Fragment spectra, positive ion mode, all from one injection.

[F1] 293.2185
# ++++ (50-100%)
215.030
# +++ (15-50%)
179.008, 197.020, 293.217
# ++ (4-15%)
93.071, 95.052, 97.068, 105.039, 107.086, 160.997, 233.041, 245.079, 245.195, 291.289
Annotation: Fragments with one fitting formula: 93.071 C7H9+. No formula scored well. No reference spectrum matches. Elutes at 6.6 min.

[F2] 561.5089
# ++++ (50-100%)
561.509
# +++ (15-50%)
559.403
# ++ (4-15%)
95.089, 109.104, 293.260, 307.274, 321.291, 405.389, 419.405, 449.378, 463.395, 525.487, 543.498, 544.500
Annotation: Neutral losses: H2O to 543.498, 2 H2O to 525.487. No formula scored well. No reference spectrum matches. Elutes at 6.8 min.

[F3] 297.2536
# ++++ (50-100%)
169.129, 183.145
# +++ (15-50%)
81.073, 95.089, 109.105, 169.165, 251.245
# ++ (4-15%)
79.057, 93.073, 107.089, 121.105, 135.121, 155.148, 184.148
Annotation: Neutral losses: CH2O2 to 251.245. No formula scored well. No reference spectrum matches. Elutes at 7.0 min.

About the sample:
Sample origin: Homo sapiens
MS platform: impact
Sample metadata: extract: methanol-water (1:1); clinical group: type 1 diabetes; material: feces; method: C18 reverse phase, positive ESI, Bruker Maxis Impact
Data set: SEED Grants - - Fecal
Tags: GNPS, SEED Grants, Metabolomics, Fecal
